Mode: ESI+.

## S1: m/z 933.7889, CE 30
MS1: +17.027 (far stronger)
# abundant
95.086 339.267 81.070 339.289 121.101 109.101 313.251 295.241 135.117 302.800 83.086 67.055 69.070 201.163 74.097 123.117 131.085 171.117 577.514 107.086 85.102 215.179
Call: No annotation. Retention time: 20.3 min.

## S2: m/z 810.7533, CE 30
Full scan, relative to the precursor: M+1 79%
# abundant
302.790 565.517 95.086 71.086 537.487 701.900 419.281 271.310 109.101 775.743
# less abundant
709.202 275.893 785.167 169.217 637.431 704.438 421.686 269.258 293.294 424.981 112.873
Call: Tentative composition C50H100NO6+. Some main peaks are unassigned, so the spectrum may be mixed. Retention time: 20.3 min.

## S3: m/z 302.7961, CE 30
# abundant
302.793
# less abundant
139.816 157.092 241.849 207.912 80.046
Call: Likely inorganic or metal-containing ion. The spectrum may be mixed. Retention time: 20.3 min.

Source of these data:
Instrument: Thermo Q Exactive HF-X Orbitrap
Preparation in this study: Cells treated 24 h, MTBE/methanol lipid extraction with SPLASH LIPIDOMIX internal standard; reversed phase C30 LC, Q Exactive HF-X, polarity switching, MS 200-1400 m/z.
Run type: pooled QC
Method: data-dependent MS2, positive mode
This injection: material: Hep3B Cells; chromatography: Reversed phase; Thermo Accucore C30 (150 x 2.1mm,2.6um)
Project: Hep3B PNPLA3 wild type and PNPLA3(I148M) lipidomics
Repository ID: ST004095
